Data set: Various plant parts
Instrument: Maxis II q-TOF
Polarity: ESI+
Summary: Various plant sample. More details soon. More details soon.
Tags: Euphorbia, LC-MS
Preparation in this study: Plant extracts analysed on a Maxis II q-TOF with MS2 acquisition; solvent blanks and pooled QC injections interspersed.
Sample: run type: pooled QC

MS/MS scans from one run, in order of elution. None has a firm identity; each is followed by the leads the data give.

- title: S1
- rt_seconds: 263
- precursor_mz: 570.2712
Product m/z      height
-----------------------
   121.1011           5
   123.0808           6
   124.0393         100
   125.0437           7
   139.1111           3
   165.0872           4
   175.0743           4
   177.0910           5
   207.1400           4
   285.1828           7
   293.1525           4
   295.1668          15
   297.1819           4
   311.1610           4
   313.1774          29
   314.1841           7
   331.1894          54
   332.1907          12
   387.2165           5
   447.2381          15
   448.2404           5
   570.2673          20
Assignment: Likely formula C31H39NO9 ([M+H]+, ion C31H40NO9+). Confidence 0.88.
Peak assignments: 570.2673 = C31H40NO9+ precursor; 447.2381 = C25H35O7+ loss of C6H5NO2; 387.2165 = C23H31O5+ loss of C8H9NO4; 331.1894 = C20H27O4+; 313.1774 = C20H25O3+; 297.1819 = C20H25O2+; 295.1668 = C20H23O2+; 285.1828 = C19H25O2+; 177.0910 = C11H13O2+; 175.0743 = C11H11O2+; 124.0393 = C6H6NO2+; 123.0808 = C8H11O+; 121.1011 = C9H13+

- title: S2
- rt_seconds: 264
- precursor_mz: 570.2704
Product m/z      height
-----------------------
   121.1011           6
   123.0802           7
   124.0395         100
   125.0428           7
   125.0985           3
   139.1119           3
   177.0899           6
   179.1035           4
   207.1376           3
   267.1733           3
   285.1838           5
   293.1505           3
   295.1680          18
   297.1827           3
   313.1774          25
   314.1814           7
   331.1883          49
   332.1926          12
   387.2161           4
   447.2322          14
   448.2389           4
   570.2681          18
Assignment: Likely formula C31H39NO9 ([M+H]+, ion C31H40NO9+). Confidence 0.88.
Peak assignments: 570.2681 = C31H40NO9+ precursor; 447.2322 = C25H35O7+ loss of C6H5NO2; 387.2161 = C23H31O5+ loss of C8H9NO4; 331.1883 = C20H27O4+; 313.1774 = C20H25O3+; 295.1680 = C20H23O2+; 285.1838 = C19H25O2+; 177.0899 = C11H13O2+; 124.0395 = C6H6NO2+; 123.0802 = C8H11O+; 121.1011 = C9H13+

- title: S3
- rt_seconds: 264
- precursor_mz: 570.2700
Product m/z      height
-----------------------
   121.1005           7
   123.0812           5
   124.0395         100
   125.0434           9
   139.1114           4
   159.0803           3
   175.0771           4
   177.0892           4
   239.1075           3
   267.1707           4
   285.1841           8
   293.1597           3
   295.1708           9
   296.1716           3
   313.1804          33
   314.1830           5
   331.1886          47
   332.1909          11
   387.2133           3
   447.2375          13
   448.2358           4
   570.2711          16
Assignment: Likely formula C31H39NO9 ([M+H]+, ion C31H40NO9+). Confidence 0.88.
Peak assignments: 570.2711 = C31H40NO9+ precursor; 447.2375 = C25H35O7+ loss of C6H5NO2; 331.1886 = C20H27O4+; 313.1804 = C20H25O3+; 295.1708 = C20H23O2+; 285.1841 = C19H25O2+; 177.0892 = C11H13O2+; 139.1114 = C9H15O+; 124.0395 = C6H6NO2+; 123.0812 = C8H11O+; 121.1005 = C9H13+

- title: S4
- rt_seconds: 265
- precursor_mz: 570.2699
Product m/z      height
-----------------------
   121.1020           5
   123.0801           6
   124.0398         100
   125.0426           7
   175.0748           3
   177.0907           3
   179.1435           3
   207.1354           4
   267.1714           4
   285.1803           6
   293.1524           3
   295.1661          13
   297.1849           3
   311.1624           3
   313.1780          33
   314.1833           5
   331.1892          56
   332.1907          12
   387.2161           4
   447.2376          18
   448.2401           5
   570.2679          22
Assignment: Likely formula C31H39NO9 ([M+H]+, ion C31H40NO9+). Confidence 0.88.
Peak assignments: 570.2679 = C31H40NO9+ precursor; 447.2376 = C25H35O7+ loss of C6H5NO2; 331.1892 = C20H27O4+; 313.1780 = C20H25O3+; 295.1661 = C20H23O2+; 267.1714 = C19H23O+; 207.1354 = C13H19O2+; 124.0398 = C6H6NO2+; 123.0801 = C8H11O+; 121.1020 = C9H13+

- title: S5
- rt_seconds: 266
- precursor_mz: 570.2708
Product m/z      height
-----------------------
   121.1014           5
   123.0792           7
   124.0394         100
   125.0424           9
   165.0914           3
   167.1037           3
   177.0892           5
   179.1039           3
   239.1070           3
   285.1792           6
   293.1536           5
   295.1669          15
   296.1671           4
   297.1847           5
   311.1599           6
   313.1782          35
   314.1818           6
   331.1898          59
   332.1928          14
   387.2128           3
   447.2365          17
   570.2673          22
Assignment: Likely formula C31H39NO9 ([M+H]+, ion C31H40NO9+). Confidence 0.88.
Peak assignments: 570.2673 = C31H40NO9+ precursor; 447.2365 = C25H35O7+ loss of C6H5NO2; 331.1898 = C20H27O4+; 313.1782 = C20H25O3+; 311.1599 = C20H23O3+; 297.1847 = C20H25O2+; 295.1669 = C20H23O2+; 293.1536 = C20H21O2+; 177.0892 = C11H13O2+; 124.0394 = C6H6NO2+; 123.0792 = C8H11O+; 121.1014 = C9H13+

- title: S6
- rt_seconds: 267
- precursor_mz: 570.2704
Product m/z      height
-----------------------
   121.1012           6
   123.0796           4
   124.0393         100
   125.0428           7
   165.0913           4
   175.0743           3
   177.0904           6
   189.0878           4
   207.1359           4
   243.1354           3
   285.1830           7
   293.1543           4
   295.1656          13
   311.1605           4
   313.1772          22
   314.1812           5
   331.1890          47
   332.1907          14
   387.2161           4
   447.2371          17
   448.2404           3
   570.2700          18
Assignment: Likely formula C31H39NO9 ([M+H]+, ion C31H40NO9+). Confidence 0.88.
Peak assignments: 570.2700 = C31H40NO9+ precursor; 447.2371 = C25H35O7+ loss of C6H5NO2; 387.2161 = C23H31O5+ loss of C8H9NO4; 331.1890 = C20H27O4+; 313.1772 = C20H25O3+; 295.1656 = C20H23O2+; 285.1830 = C19H25O2+; 177.0904 = C11H13O2+; 124.0393 = C6H6NO2+; 123.0796 = C8H11O+; 121.1012 = C9H13+

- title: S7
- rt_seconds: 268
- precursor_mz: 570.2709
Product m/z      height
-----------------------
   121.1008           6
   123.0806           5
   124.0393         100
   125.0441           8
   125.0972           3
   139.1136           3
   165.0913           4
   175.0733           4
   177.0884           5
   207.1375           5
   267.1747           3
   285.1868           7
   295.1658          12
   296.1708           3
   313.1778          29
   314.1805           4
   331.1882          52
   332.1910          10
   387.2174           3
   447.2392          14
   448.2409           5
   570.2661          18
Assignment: Likely formula C31H39NO9 ([M+H]+, ion C31H40NO9+). Confidence 0.88.
Peak assignments: 570.2661 = C31H40NO9+ precursor; 447.2392 = C25H35O7+ loss of C6H5NO2; 331.1882 = C20H27O4+; 313.1778 = C20H25O3+; 295.1658 = C20H23O2+; 285.1868 = C19H25O2+; 207.1375 = C13H19O2+; 124.0393 = C6H6NO2+; 123.0806 = C8H11O+; 121.1008 = C9H13+

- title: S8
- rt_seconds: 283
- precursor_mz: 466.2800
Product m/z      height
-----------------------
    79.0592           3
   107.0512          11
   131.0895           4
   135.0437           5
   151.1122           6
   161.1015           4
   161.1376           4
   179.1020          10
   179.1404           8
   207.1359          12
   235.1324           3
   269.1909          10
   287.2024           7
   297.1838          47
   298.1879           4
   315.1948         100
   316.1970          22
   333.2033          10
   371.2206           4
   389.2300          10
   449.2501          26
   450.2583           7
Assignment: Ion formula probably C25H40NO7+. Confidence 0.80.
Peak assignments: 449.2501 = C25H37O7+ loss of NH3; 389.2300 = C23H33O5+ loss of C2H7NO2; 333.2033 = C20H29O4+ loss of C5H11NO3; 315.1948 = C20H27O3+ loss of C5H13NO4; 287.2024 = C19H27O2+ loss of C6H13NO5; 269.1909 = C19H25O+ loss of C6H15NO6; 207.1359 = C13H19O2+; 151.1122 = C10H15O+; 135.0437 = C8H7O2+

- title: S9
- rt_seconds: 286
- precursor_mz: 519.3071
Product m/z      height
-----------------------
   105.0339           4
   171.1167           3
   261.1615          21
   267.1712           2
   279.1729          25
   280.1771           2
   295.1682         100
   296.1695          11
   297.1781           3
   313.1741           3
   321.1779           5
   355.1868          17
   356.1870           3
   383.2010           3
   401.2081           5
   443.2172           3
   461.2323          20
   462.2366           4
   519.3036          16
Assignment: Candidate ion formulas, none certain: C28H43N2O7+, score 0.11.

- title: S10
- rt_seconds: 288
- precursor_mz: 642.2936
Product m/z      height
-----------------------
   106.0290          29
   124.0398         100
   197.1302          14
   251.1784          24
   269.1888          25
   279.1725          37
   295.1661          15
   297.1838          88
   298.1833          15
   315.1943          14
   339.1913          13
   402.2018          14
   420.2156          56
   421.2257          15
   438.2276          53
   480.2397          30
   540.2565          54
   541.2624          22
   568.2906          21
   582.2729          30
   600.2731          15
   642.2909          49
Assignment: Tentatively C=C1C(OC(C)=O)CC(OC(=O)c2cccnc2)C(C)(C)C=CC(C)C(=O)C2(OC(C)=O)CC(C)C(OC(C)=O)C2C1OC(C)=O or a related isomer (C34H43NO11, [M+H]+). Confidence 0.51.
Peak assignments: 642.2909 = C34H44NO11+ precursor; 600.2731 = C32H42NO10+ loss of C2H2O; 582.2729 = C32H40NO9+ loss of C2H4O2; 568.2906 = C32H42NO8+ loss of C2H2O3; 540.2565 = C30H38NO8+ loss of C4H6O3; 480.2397 = C28H34NO6+ loss of C6H10O5; 420.2156 = C26H30NO4+; 339.1913 = C22H27O3+; 315.1943 = C20H27O3+; 298.1833 = C12H28NO7+; 297.1838 = C20H25O2+; 295.1661 = C20H23O2+; 279.1725 = C20H23O+; 269.1888 = C19H25O+; 251.1784 = C19H23+; 197.1302 = C15H17+; 124.0398 = C6H6NO2+; 106.0290 = C6H4NO+
Candidates for C34H43NO11 [M+H]+, with the chance of each: C=C1C(OC(C)=O)CC(OC(=O)c2cccnc2)C(C)(C)C=CC(C)C(=O)C2(OC(C)=O)CC(C)C(OC(C)=O)C2C1OC(C)=O (27%); C=C1CC(OC(C)=O)C(OC(=O)c2cccnc2)C(C)(C)C=CC(C)C(=O)C2(OC(C)=O)CC(C)C(OC(C)=O)C2C1OC(C)=O (8%); not listed (65%)

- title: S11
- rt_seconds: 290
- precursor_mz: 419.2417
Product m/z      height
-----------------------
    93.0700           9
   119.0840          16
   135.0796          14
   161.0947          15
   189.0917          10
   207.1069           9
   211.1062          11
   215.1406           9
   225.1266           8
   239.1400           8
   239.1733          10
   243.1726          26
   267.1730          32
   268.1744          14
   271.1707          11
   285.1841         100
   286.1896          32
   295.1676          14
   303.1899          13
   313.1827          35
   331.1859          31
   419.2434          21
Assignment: Likely formula C24H34O6 ([M+H]+, ion C24H35O6+). Confidence 0.81.
Peak assignments: 419.2434 = C24H35O6+ precursor; 331.1859 = C20H27O4+ loss of C4H8O2; 313.1827 = C20H25O3+ loss of C4H10O3; 285.1841 = C19H25O2+ loss of C5H10O4; 271.1707 = C18H23O2+ loss of C6H12O4; 267.1730 = C19H23O+ loss of C5H12O5; 243.1726 = C17H23O+ loss of C7H12O5; 239.1400 = C17H19O+ loss of C7H16O5; 225.1266 = C16H17O+ loss of C8H18O5; 215.1406 = C15H19O+; 189.0917 = C12H13O2+; 161.0947 = C11H13O+; 135.0796 = C9H11O+; 119.0840 = C9H11+; 93.0700 = C7H9+

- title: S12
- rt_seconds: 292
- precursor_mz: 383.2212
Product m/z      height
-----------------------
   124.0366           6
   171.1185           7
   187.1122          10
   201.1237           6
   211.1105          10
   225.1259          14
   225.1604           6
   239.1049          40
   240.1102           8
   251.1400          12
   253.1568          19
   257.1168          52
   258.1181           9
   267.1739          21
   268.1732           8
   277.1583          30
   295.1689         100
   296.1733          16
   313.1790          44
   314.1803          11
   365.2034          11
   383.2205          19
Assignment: Ion formula probably C24H31O4+. Confidence 0.89.
Peak assignments: 383.2205 = C24H31O4+ precursor; 313.1790 = C20H25O3+ loss of C4H6O; 295.1689 = C20H23O2+ loss of C4H8O2; 277.1583 = C20H21O+ loss of C4H10O3; 267.1739 = C19H23O+ loss of C5H8O3; 257.1168 = C16H17O3+ loss of C8H14O; 253.1568 = C18H21O+ loss of C6H10O3; 251.1400 = C18H19O+ loss of C6H12O3; 239.1049 = C16H15O2+ loss of C8H16O2; 225.1259 = C16H17O+ loss of C8H14O3; 211.1105 = C15H15O+ loss of C9H16O3; 187.1122 = C13H15O+ loss of C11H16O3; 171.1185 = C13H15+

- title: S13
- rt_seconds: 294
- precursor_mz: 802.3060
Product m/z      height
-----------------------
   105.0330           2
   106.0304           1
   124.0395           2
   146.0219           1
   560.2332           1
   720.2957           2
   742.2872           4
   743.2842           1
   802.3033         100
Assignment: Ion formula probably C41H49NNaO14+. Confidence 0.62.
Peak assignments: 802.3033 = C41H49NNaO14+ precursor; 124.0395 = C6H6NO2+; 106.0304 = C6H4NO+; 105.0330 = C7H5O+
Candidates for C41H49NO14 [M+Na]+, with the chance of each: Jatrophane 5, C=C1C(OC(C)=O)C(O)C(OC(=O)c2cccnc2)C(C)(C)C=CC(C)C(OC(C)=O)C2(O)CC(C)(OC(C)=O)C(OC(=O)c3ccccc3)C2C1OC(C)=O (35%); not listed (65%)

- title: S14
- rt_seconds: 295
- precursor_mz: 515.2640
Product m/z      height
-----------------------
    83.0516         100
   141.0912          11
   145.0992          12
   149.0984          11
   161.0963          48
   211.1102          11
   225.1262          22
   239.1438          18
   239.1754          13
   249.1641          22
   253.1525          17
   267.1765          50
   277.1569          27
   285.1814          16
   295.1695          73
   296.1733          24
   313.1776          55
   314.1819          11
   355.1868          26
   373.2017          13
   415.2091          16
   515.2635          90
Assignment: Likely formula C27H40O8 ([M+Na]+, ion C27H40NaO8+). Another ion of the same compound would help confirm this. Confidence 0.88.
Peak assignments: 515.2635 = C27H40NaO8+ precursor; 249.1641 = C19H21+; 239.1438 = C17H19O+; 161.0963 = C11H13O+; 141.0912 = C8H13O2+

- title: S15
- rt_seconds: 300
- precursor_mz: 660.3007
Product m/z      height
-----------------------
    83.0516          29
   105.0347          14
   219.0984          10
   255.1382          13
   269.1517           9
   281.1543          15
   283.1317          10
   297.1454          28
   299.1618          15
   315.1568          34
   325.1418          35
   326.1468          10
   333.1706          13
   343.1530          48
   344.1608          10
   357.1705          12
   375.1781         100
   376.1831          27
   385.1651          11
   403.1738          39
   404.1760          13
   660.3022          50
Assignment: Candidate ion formulas, none certain: C34H46NO12+, score 0.18.

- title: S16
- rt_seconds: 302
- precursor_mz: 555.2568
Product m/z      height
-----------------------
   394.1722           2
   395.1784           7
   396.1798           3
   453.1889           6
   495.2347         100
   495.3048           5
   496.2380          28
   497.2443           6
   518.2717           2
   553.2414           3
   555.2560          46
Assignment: Ion formula probably C31H39O9+. Another ion of the same compound would help confirm this. Confidence 0.85.
Peak assignments: 555.2560 = C31H39O9+ precursor; 495.2347 = C29H35O7+ loss of C2H4O2; 453.1889 = C26H29O7+ loss of C5H10O2

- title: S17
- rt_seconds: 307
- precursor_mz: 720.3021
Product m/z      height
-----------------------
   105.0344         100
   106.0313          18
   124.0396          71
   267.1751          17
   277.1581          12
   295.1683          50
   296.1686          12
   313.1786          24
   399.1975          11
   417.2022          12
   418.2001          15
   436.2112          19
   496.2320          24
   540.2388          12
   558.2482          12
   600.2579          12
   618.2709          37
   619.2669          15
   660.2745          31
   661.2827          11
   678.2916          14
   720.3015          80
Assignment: Likely formula C39H45NO12 ([M+H]+, ion C39H46NO12+). Confidence 0.86.
Peak assignments: 720.3015 = C39H46NO12+ precursor; 678.2916 = C37H44NO11+ loss of C2H2O; 660.2745 = C37H42NO10+ loss of C2H4O2; 618.2709 = C35H40NO9+ loss of C4H6O3; 600.2579 = C35H38NO8+ loss of C4H8O4; 558.2482 = C33H36NO7+ loss of C6H10O5; 540.2388 = C33H34NO6+ loss of C6H12O6; 436.2112 = C26H30NO5+; 418.2001 = C26H28NO4+; 417.2022 = C27H29O4+; 313.1786 = C20H25O3+; 296.1686 = C12H26NO7+; 295.1683 = C20H23O2+; 277.1581 = C20H21O+; 267.1751 = C19H23O+; 124.0396 = C6H6NO2+; 105.0344 = C7H5O+

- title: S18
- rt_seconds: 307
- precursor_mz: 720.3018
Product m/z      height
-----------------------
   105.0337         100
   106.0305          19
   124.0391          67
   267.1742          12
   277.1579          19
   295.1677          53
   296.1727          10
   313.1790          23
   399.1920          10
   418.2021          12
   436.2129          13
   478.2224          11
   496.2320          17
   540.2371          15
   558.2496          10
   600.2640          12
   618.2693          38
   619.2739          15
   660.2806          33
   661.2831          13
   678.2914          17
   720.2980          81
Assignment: Likely formula C39H45NO12 ([M+H]+, ion C39H46NO12+). Confidence 0.86.
Peak assignments: 720.2980 = C39H46NO12+ precursor; 678.2914 = C37H44NO11+ loss of C2H2O; 660.2806 = C37H42NO10+ loss of C2H4O2; 618.2693 = C35H40NO9+ loss of C4H6O3; 600.2640 = C35H38NO8+ loss of C4H8O4; 558.2496 = C33H36NO7+ loss of C6H10O5; 540.2371 = C33H34NO6+ loss of C6H12O6; 399.1920 = C27H27O3+; 313.1790 = C20H25O3+; 295.1677 = C20H23O2+; 277.1579 = C20H21O+; 267.1742 = C19H23O+; 124.0391 = C6H6NO2+; 105.0337 = C7H5O+

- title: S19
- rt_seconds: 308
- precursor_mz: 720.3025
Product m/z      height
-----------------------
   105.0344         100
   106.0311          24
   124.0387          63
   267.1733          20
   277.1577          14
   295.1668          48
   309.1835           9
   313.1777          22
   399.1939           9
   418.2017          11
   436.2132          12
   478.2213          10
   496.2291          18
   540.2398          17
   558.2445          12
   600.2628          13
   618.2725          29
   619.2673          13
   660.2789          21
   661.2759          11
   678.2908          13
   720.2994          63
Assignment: Likely formula C39H45NO12 ([M+H]+, ion C39H46NO12+). Confidence 0.85.
Peak assignments: 720.2994 = C39H46NO12+ precursor; 678.2908 = C37H44NO11+ loss of C2H2O; 660.2789 = C37H42NO10+ loss of C2H4O2; 618.2725 = C35H40NO9+ loss of C4H6O3; 600.2628 = C35H38NO8+ loss of C4H8O4; 558.2445 = C33H36NO7+ loss of C6H10O5; 540.2398 = C33H34NO6+ loss of C6H12O6; 496.2291 = C28H34NO7+; 478.2213 = C28H32NO6+; 399.1939 = C27H27O3+; 313.1777 = C20H25O3+; 309.1835 = C21H25O2+; 295.1668 = C20H23O2+; 277.1577 = C20H21O+; 267.1733 = C19H23O+; 124.0387 = C6H6NO2+; 105.0344 = C7H5O+

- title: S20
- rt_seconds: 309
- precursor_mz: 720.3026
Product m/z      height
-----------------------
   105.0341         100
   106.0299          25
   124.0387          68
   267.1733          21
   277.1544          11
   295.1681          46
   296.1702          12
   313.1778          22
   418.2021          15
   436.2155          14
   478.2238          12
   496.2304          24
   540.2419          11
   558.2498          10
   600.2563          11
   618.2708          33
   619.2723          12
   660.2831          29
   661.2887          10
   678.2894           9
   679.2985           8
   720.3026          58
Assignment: Likely formula C39H45NO12 ([M+H]+, ion C39H46NO12+). Confidence 0.86.
Peak assignments: 720.3026 = C39H46NO12+ precursor; 678.2894 = C37H44NO11+ loss of C2H2O; 660.2831 = C37H42NO10+ loss of C2H4O2; 618.2708 = C35H40NO9+ loss of C4H6O3; 600.2563 = C35H38NO8+ loss of C4H8O4; 558.2498 = C33H36NO7+ loss of C6H10O5; 496.2304 = C28H34NO7+; 313.1778 = C20H25O3+; 295.1681 = C20H23O2+; 267.1733 = C19H23O+; 124.0387 = C6H6NO2+; 106.0299 = C6H4NO+; 105.0341 = C7H5O+

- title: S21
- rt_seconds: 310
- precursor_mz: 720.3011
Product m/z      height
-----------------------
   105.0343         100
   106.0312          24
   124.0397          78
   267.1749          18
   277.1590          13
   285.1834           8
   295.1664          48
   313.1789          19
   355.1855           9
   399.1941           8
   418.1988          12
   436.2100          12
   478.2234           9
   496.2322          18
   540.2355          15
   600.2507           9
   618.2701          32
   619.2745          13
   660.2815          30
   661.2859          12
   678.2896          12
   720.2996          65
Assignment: Likely formula C39H45NO12 ([M+H]+, ion C39H46NO12+). Confidence 0.85.
Peak assignments: 720.2996 = C39H46NO12+ precursor; 678.2896 = C37H44NO11+ loss of C2H2O; 660.2815 = C37H42NO10+ loss of C2H4O2; 618.2701 = C35H40NO9+ loss of C4H6O3; 540.2355 = C33H34NO6+ loss of C6H12O6; 436.2100 = C26H30NO5+; 418.1988 = C26H28NO4+; 399.1941 = C27H27O3+; 355.1855 = C22H27O4+; 313.1789 = C20H25O3+; 295.1664 = C20H23O2+; 285.1834 = C19H25O2+; 277.1590 = C20H21O+; 267.1749 = C19H23O+; 124.0397 = C6H6NO2+; 105.0343 = C7H5O+

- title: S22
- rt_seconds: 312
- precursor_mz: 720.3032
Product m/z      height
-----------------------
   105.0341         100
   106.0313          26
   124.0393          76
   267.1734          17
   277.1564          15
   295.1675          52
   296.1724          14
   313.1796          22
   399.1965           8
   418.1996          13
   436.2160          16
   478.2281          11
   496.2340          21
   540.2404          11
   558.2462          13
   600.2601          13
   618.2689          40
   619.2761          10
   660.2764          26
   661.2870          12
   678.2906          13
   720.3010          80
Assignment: Likely formula C39H45NO12 ([M+H]+, ion C39H46NO12+). Confidence 0.86.
Peak assignments: 720.3010 = C39H46NO12+ precursor; 678.2906 = C37H44NO11+ loss of C2H2O; 660.2764 = C37H42NO10+ loss of C2H4O2; 618.2689 = C35H40NO9+ loss of C4H6O3; 600.2601 = C35H38NO8+ loss of C4H8O4; 558.2462 = C33H36NO7+ loss of C6H10O5; 478.2281 = C21H36NO11+; 418.1996 = C26H28NO4+; 313.1796 = C20H25O3+; 295.1675 = C20H23O2+; 277.1564 = C20H21O+; 267.1734 = C19H23O+; 124.0393 = C6H6NO2+; 105.0341 = C7H5O+
